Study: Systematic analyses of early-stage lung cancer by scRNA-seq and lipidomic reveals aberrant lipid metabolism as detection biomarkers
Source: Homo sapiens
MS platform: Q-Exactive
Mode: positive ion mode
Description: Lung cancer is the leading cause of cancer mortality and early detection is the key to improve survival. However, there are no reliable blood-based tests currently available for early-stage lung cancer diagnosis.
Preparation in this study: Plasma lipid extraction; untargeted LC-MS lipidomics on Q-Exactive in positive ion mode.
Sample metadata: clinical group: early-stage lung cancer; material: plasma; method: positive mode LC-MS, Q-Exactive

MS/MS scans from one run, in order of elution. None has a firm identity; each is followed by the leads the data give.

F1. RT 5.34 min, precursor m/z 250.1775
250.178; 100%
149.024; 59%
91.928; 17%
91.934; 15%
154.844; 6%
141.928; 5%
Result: Composition C13H25NNaO2+; not identified further. Another ion of the same compound would help confirm this.

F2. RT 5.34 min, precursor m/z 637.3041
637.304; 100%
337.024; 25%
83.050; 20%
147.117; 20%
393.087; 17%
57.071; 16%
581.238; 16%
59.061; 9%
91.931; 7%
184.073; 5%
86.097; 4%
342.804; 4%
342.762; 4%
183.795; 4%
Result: Ion formula probably C23H46N6NaO13+. A better scan would help confirm this.
Fragment ions: 57.071: C4H9+; 59.061: C2H7N2+; 83.050: C5H7O+; 86.097: C5H12N+; 147.117: C11H15+; 184.073: C7H10N3O3+; 581.238: C19H38N6NaO13+; 637.304: precursor

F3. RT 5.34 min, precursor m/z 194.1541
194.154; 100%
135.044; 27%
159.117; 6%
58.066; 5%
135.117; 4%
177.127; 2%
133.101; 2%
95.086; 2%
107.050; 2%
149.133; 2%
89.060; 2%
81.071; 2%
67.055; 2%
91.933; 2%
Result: Likely formula C12H19NO ([M+H]+, ion C12H20NO+).
